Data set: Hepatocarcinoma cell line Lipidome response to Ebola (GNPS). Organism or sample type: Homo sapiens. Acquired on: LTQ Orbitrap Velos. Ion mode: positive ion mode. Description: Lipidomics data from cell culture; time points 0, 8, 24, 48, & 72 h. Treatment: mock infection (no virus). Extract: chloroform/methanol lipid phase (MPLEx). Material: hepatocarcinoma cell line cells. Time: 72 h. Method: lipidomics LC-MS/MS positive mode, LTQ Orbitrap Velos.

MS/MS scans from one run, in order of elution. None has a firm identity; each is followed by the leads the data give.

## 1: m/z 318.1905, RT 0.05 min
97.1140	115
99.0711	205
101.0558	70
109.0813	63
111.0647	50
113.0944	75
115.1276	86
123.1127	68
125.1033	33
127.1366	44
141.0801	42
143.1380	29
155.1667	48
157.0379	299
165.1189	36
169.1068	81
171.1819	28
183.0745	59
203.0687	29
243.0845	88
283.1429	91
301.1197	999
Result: Ion formula probably C15H28NO6+. A better scan would help confirm this. Some main peaks are unassigned, so the spectrum may be mixed.

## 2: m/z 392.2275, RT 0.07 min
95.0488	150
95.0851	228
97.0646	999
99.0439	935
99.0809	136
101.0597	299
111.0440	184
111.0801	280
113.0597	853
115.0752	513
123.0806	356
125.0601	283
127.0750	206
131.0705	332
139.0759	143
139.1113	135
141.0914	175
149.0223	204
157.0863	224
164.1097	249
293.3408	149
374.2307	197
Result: Ion formula probably C18H34NO8+. (p = 0.64).
Peak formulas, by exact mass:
- 95.0488 C6H7O+
- 95.0851 C7H11+
- 97.0646 C6H9O+
- 99.0439 C5H7O2+
- 99.0809 C6H11O+
- 101.0597 C5H9O2+
- 111.0440 C6H7O2+
- 111.0801 C7H11O+
- 113.0597 C6H9O2+
- 115.0752 C6H11O2+
- 123.0806 C8H11O+
- 125.0601 C7H9O2+
- 127.0750 C7H11O2+
- 131.0705 C6H11O3+
- 139.0759 C8H11O2+
- 139.1113 C9H15O+
- 141.0914 C8H13O2+
- 149.0223 C8H5O3+
- 157.0863 C8H13O3+

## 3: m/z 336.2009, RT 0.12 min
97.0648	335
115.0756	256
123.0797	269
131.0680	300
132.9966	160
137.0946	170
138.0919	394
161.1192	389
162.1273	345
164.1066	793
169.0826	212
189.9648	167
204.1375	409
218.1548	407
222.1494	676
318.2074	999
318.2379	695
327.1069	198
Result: Ion formula probably C15H30NO7+. This ion alone may not settle the call. (p = 0.66).
Peak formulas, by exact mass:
- 97.0648 C6H9O+
- 115.0756 C6H11O2+
- 123.0797 C8H11O+
- 138.0919 C8H12NO+ (loss of C7H18O6)
- 161.1192 C11H15N+•
- 162.1273 C11H16N+ (loss of C4H14O7)
- 164.1066 C10H14NO+ (loss of C5H16O6)
- 204.1375 C13H18NO+ (loss of C2H12O6)
- 218.1548 C14H20NO+ (loss of CH10O6)
- 222.1494 C13H20NO2+ (loss of C2H10O5)

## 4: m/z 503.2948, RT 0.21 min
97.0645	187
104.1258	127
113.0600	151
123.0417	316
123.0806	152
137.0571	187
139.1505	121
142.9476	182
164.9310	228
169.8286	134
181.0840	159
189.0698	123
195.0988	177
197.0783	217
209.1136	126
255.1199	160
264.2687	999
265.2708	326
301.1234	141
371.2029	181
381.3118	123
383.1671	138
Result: Low-mass fragments fit 123.0806 C8H11O+, 113.0600 C6H9O2+, 97.0645 C6H9O+.

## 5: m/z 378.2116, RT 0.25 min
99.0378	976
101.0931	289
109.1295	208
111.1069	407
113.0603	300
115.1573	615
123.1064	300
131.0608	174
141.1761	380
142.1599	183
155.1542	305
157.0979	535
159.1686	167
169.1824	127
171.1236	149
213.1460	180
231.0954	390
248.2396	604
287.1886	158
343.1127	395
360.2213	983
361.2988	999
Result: Low-mass fragments fit 171.1236 C7H15N4O+, 155.1542 C9H19N2+, 131.0608 C8H7N2+, 113.0603 C6H9O2+.

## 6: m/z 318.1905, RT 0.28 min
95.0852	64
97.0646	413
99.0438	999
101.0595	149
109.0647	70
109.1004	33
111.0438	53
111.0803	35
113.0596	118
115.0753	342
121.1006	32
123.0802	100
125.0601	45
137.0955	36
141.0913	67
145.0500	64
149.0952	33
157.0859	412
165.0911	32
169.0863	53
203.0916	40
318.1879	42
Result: Ion C15H28NO6+, likely [M+NH4]+ of C15H24O6; structure open. (p = 0.88).
Structure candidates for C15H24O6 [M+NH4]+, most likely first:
- 0.11 CC=COC1C(C2COC(C)(C)O2)OC2OC(C)(C)OC21
- 0.89 something else
Peak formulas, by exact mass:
- 95.0852 C7H11+
- 97.0646 C6H9O+
- 99.0438 C5H7O2+
- 101.0595 C5H9O2+
- 109.0647 C7H9O+
- 111.0438 C6H7O2+
- 113.0596 C6H9O2+
- 115.0753 C6H11O2+
- 123.0802 C8H11O+ (loss of C7H17NO5)
- 125.0601 C7H9O2+ (loss of C8H19NO4)
- 141.0913 C8H13O2+ (loss of C7H15NO4)
- 145.0500 C6H9O4+ (loss of C9H19NO2)
- 157.0859 C8H13O3+ (loss of C7H15NO3)
- 169.0863 C9H13O3+ (loss of C6H15NO3)
- 318.1879 precursor

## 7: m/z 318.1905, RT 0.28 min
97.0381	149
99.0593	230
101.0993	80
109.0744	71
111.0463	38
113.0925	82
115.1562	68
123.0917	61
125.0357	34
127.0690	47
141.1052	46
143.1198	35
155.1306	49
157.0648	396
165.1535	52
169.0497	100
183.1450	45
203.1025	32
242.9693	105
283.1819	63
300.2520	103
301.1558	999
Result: Ion formula C15H28NO6+; adduct and structure open. A better scan would help confirm this. Some main peaks are unassigned, so the spectrum may be mixed.

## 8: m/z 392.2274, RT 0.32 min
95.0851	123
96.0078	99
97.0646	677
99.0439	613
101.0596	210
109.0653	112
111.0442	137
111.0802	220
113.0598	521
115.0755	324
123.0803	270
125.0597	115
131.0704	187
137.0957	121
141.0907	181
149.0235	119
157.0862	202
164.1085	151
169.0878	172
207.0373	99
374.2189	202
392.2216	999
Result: Formula candidates: C18H34NO8+, score 0.81; C19H38NO3S2+, score 0.14. Under C18H34NO8+: fragments: 157.0862 C8H13O3+, 149.0235 C8H5O3+, 141.0907 C8H13O2+, 137.0957 C9H13O+, 131.0704 C6H11O3+, 125.0597 C7H9O2+, 123.0803 C8H11O+, 115.0755 C6H11O2+, 113.0598 C6H9O2+, 111.0802 C7H11O+, 111.0442 C6H7O2+, 109.0653 C7H9O+, 101.0596 C5H9O2+, 99.0439 C5H7O2+, 97.0646 C6H9O+, 96.0078 C4H2NO2+, 95.0851 C7H11+. Mass differences fit H2O to 374.2189.

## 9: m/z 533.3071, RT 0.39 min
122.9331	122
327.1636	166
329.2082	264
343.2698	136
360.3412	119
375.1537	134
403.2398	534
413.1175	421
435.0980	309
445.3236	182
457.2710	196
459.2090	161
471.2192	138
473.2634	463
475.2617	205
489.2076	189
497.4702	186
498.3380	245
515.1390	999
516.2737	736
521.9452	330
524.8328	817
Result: Ion formula probably C28H46NaO8+. A better scan would help confirm this. Some main peaks are unassigned, so the spectrum may be mixed.

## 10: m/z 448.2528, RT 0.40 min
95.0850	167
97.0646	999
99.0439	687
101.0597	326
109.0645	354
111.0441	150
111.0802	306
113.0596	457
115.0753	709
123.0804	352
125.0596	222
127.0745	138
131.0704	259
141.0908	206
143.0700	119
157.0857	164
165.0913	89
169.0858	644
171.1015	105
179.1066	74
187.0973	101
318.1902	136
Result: Ion formula probably C21H38NO9+. (p = 0.59).
Peak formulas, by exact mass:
- 95.0850 C7H11+
- 97.0646 C6H9O+
- 99.0439 C5H7O2+
- 101.0597 C5H9O2+
- 109.0645 C7H9O+
- 111.0441 C6H7O2+
- 111.0802 C7H11O+
- 113.0596 C6H9O2+
- 115.0753 C6H11O2+
- 123.0804 C8H11O+
- 125.0596 C7H9O2+
- 127.0745 C7H11O2+
- 131.0704 C6H11O3+
- 141.0908 C8H13O2+
- 143.0700 C7H11O3+
- 157.0857 C8H13O3+
- 165.0913 C10H13O2+
- 169.0858 C9H13O3+
- 171.1015 C9H15O3+
- 179.1066 C11H15O2+
- 187.0973 C9H15O4+
- 318.1902 C15H28NO6+ (loss of C6H10O3)

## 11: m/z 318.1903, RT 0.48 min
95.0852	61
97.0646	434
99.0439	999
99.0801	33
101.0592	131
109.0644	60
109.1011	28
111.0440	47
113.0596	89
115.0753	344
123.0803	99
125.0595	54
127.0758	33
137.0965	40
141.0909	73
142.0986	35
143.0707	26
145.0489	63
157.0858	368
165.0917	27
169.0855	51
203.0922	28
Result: Ion C15H28NO6+, likely [M+NH4]+ of C15H24O6; structure open. (p = 0.87).
Structure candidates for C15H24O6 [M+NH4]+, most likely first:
- 0.11 CC=COC1C(C2COC(C)(C)O2)OC2OC(C)(C)OC21
- 0.89 something else
Peak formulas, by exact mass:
- 95.0852 C7H11+
- 97.0646 C6H9O+
- 99.0439 C5H7O2+
- 101.0592 C5H9O2+
- 109.0644 C7H9O+
- 111.0440 C6H7O2+
- 113.0596 C6H9O2+
- 115.0753 C6H11O2+
- 123.0803 C8H11O+ (loss of C7H17NO5)
- 125.0595 C7H9O2+ (loss of C8H19NO4)
- 137.0965 C9H13O+ (loss of C6H15NO5)
- 141.0909 C8H13O2+ (loss of C7H15NO4)
- 145.0489 C6H9O4+ (loss of C9H19NO2)
- 157.0858 C8H13O3+ (loss of C7H15NO3)
- 169.0855 C9H13O3+ (loss of C6H15NO3)

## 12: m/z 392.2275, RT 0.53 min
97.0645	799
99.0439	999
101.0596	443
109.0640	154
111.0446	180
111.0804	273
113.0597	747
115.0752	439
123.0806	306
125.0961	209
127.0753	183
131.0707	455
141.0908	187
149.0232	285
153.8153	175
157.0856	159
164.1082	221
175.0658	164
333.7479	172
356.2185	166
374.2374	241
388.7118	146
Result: Ion formula probably C18H34NO8+. (p = 0.64).
Peak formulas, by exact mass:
- 97.0645 C6H9O+
- 99.0439 C5H7O2+
- 101.0596 C5H9O2+
- 109.0640 C7H9O+
- 111.0446 C6H7O2+
- 111.0804 C7H11O+
- 113.0597 C6H9O2+
- 115.0752 C6H11O2+
- 123.0806 C8H11O+
- 125.0961 C8H13O+
- 127.0753 C7H11O2+
- 131.0707 C6H11O3+
- 141.0908 C8H13O2+
- 149.0232 C8H5O3+
- 157.0856 C8H13O3+

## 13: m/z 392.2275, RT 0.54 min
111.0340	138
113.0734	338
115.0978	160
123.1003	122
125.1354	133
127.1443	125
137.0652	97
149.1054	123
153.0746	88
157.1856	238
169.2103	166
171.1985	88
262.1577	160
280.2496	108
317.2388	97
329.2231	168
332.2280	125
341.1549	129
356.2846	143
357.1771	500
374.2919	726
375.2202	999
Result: Low-mass fragments fit 115.0978 C4H11N4+.

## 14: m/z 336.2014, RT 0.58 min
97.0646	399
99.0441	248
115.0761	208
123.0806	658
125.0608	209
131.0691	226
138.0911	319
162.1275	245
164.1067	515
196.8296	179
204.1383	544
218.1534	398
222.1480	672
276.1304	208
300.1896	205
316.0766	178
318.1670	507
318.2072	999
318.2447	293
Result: Ion formula probably C15H30NO7+. This ion alone may not settle the call. (p = 0.66).
Peak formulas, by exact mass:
- 97.0646 C6H9O+
- 99.0441 C5H7O2+
- 115.0761 C6H11O2+
- 123.0806 C8H11O+
- 138.0911 C8H12NO+ (loss of C7H18O6)
- 162.1275 C11H16N+ (loss of C4H14O7)
- 164.1067 C10H14NO+ (loss of C5H16O6)
- 204.1383 C13H18NO+ (loss of C2H12O6)
- 218.1534 C14H20NO+ (loss of CH10O6)
- 222.1480 C13H20NO2+ (loss of C2H10O5)

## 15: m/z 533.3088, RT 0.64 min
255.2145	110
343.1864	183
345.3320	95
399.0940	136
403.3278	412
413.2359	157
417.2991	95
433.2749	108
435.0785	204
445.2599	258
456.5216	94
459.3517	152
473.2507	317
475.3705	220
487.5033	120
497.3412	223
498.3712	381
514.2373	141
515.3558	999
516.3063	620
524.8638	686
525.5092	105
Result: Ion formula probably C30H45O8+. A better scan would help confirm this. Some main peaks are unassigned, so the spectrum may be mixed.
